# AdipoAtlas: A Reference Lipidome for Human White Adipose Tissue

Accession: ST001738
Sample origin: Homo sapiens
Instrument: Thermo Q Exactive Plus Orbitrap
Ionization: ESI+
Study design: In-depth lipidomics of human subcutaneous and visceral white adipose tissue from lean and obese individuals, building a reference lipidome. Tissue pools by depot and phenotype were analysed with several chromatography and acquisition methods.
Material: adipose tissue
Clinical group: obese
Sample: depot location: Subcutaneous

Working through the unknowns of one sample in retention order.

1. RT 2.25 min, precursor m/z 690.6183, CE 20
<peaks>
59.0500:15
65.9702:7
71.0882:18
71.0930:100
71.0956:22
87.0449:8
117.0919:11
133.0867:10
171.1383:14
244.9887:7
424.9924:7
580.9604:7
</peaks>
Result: Ion formula probably C47H80NO2+. This scan alone may not settle the call.

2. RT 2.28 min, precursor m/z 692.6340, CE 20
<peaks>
57.0708:16 (C4H9+)
59.0501:31 (C3H7O+)
73.0294:41 (C3H5O2+)
76.9438:44
76.9489:100
87.0447:22 (C4H7O2+)
89.0606:20
115.0763:14 (C6H11O2+)
117.0917:29 (C6H13O2+)
119.0859:38 (C9H11+)
124.1448:13
133.0862:28
173.1304:24
233.1719:15
277.2168:21 (C18H29O2+)
379.2646:17 (C26H35O2+)
380.2661:20
</peaks>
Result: Ion formula probably C47H82NO2+.
Chance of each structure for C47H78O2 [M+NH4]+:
  CCCCCC=CCC=CCC=CCC=CCCCC(=O)OC1CCC2(C)C(CCC3C2CCC2(C)C(C(C)CCCC(C)C)CCC32)C1, p=0.28
  CCCCCC=CCC=CCC=CCCCCC(=O)OC1CCC2(C)C(=CCC3C2CCC2(C)C(C(C)CCC(CC)C(C)C)CCC32)C1, p=0.04
  none of these, p=0.68

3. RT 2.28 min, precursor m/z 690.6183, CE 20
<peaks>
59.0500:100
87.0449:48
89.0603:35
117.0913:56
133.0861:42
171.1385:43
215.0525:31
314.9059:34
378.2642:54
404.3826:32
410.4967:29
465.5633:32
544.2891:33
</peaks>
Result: Ion formula probably C47H80NO2+.

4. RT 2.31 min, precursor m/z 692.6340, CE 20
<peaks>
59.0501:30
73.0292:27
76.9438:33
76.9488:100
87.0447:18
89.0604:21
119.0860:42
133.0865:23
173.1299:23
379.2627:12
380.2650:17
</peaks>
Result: Ion formula probably C47H82NO2+.

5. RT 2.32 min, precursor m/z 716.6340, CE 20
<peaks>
59.0501:29 (C3H7O+)
60.0566:11
71.0906:71
71.0947:16
71.0971:10
87.0447:12 (C4H7O2+)
89.0604:70
101.0602:43 (C5H9O2+)
117.0914:21 (C6H13O2+)
131.0696:6 (C6H11O3+)
133.0862:100
175.1332:12
177.1123:51
221.1384:8
283.1747:5 (C12H27O7+)
309.1324:6
309.2787:9 (C20H37O2+)
337.0349:5
380.0298:5
385.8124:9
503.3062:26
678.7301:5
</peaks>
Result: Ion formula probably C42H86NO7+. The call may need more than this one scan.

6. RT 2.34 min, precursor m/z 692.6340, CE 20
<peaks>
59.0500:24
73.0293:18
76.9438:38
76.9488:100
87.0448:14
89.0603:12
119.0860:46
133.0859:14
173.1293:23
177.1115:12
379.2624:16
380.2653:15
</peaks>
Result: Ion formula probably C47H82NO2+.

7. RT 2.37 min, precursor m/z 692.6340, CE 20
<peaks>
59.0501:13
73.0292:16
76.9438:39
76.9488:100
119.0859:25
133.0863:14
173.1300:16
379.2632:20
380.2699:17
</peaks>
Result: Ion formula probably C47H82NO2+.

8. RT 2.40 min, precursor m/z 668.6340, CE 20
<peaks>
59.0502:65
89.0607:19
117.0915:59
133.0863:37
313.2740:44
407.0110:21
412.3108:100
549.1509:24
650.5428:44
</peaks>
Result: Ion formula probably C45H82NO2+. Some main peaks are unassigned, so the spectrum may be mixed.

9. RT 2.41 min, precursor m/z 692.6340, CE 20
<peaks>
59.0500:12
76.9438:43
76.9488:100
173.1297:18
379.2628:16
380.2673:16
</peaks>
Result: Ion formula probably C47H82NO2+.

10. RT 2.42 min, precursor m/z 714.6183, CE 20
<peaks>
59.0501:23 (C3H7O+)
73.0294:10 (C3H5O2+)
89.0604:11
117.0916:29 (C6H13O2+)
133.0869:16
227.1986:11 (C14H27O2+)
283.2637:100 (C18H35O2+)
321.0829:10
413.3043:14
458.0724:11
679.5682:16
</peaks>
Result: Ion formula probably C47H81NNaO2+. Another ion of the same compound would help confirm this.

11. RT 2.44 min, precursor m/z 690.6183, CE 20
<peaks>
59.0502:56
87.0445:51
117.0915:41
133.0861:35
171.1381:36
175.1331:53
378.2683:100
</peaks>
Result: Ion formula probably C47H80NO2+.

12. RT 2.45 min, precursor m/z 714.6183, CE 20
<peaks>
59.0502:35 (C3H7O+)
89.0604:14
111.0405:12 (C4H8NaO2+)
117.0917:28 (C6H13O2+)
133.0863:23
157.1243:12
162.0736:12
180.2231:13
283.2630:100 (C18H35O2+)
288.8091:13
293.6796:12
520.2278:14
573.9662:14
645.2591:16
</peaks>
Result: Ion formula probably C47H81NNaO2+. Another ion of the same compound would help confirm this.

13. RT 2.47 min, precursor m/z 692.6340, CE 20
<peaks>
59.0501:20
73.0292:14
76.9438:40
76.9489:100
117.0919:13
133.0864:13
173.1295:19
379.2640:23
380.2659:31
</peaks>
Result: Ion formula probably C47H82NO2+.

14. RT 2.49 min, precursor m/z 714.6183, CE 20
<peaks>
59.0501:55 (C3H7O+)
89.0605:39
117.0910:34 (C6H13O2+)
227.2004:21 (C14H27O2+)
283.2629:100 (C18H35O2+)
413.3091:26
441.3413:24
484.6678:19
</peaks>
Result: Ion formula probably C47H81NNaO2+. Another ion of the same compound would help confirm this.

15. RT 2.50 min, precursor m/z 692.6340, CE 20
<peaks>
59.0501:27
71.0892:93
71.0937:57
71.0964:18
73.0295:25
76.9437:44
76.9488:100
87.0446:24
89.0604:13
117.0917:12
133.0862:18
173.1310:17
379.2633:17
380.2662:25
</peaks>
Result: Ion formula probably C47H82NO2+. This scan alone may not settle the call.

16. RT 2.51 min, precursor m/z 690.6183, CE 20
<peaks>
57.0346:29 (C3H5O+)
59.0502:100 (C3H7O+)
87.0447:39 (C4H7O2+)
89.0604:53
101.8859:26
114.9373:29
117.0913:66 (C6H13O2+)
133.0861:76
171.1386:44 (C10H19O2+)
175.1336:38
233.1762:27
313.2267:28
320.8221:29
352.4095:33
378.2662:50
</peaks>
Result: Ion formula probably C47H80NO2+.

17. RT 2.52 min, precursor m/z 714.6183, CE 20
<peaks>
59.0503:22 (C3H7O+)
89.0606:20
101.0601:17 (C5H9O2+)
117.0916:20 (C6H13O2+)
133.0864:30
177.1116:18
223.2218:12
255.2316:15 (C16H31O2+)
283.2630:100 (C18H35O2+)
336.8408:14
569.3746:14
653.2826:15
654.5748:16
</peaks>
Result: Ion formula probably C47H81NNaO2+. Another ion of the same compound would help confirm this.

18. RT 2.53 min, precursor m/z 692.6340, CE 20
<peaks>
59.0502:62 (C3H7O+)
73.0293:44 (C3H5O2+)
76.9441:42
76.9488:100
87.0448:35 (C4H7O2+)
89.0602:26
107.8785:17
115.0755:27 (C6H11O2+)
117.0914:30 (C6H13O2+)
133.0862:34
165.2050:20
205.1078:28
211.9621:18
227.2018:21 (C14H27O2+)
277.2152:28 (C18H29O2+)
324.2747:17
380.2693:17
</peaks>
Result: Ion formula probably C47H82NO2+.

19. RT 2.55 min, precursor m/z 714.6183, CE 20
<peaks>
57.0344:17 (C3H5O+)
59.0503:25 (C3H7O+)
89.0604:23
101.0598:17 (C5H9O2+)
133.0866:18
177.1119:14
227.2015:18 (C14H27O2+)
272.9529:14
283.2629:100 (C18H35O2+)
637.1835:17
</peaks>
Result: Ion formula probably C47H81NNaO2+. Another ion of the same compound would help confirm this.

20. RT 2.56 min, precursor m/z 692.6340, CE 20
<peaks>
59.0502:40 (C3H7O+)
73.0292:68 (C3H5O2+)
76.9439:36
76.9487:100
87.0446:41 (C4H7O2+)
87.8648:22
89.0606:54
115.0761:29 (C6H11O2+)
117.0910:52 (C6H13O2+)
133.0861:30
175.1324:28
227.2013:43 (C14H27O2+)
279.7964:26
505.6774:26
</peaks>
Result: Ion formula probably C47H82NO2+.
Chance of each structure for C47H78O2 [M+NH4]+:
  CCCCCC=CCC=CCC=CCC=CCCCC(=O)OC1CCC2(C)C(CCC3C2CCC2(C)C(C(C)CCCC(C)C)CCC32)C1, p=0.13
  CCCCCC=CCC=CCC=CCCCCC(=O)OC1CCC2(C)C(=CCC3C2CCC2(C)C(C(C)CCC(CC)C(C)C)CCC32)C1, p=0.05
  none of these, p=0.82

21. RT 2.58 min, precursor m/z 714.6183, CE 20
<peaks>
59.0502:37 (C3H7O+)
69.9506:11
89.0604:17
117.0913:28 (C6H13O2+)
133.0858:28
175.1323:12
283.2640:100 (C18H35O2+)
448.7269:14
</peaks>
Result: Ion formula probably C47H81NNaO2+. Another ion of the same compound would help confirm this.

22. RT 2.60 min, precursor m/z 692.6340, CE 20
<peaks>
59.0502:78 (C3H7O+)
73.0294:85 (C3H5O2+)
76.9440:57
76.9488:100
87.0447:43 (C4H7O2+)
89.0605:48
96.0158:23
115.0758:41 (C6H11O2+)
117.0916:51 (C6H13O2+)
133.0863:38
175.1331:42
205.1081:40
225.1442:24
227.2010:54 (C14H27O2+)
242.2589:27
253.1007:28
321.2428:32
585.2476:33
</peaks>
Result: Ion formula probably C47H82NO2+.
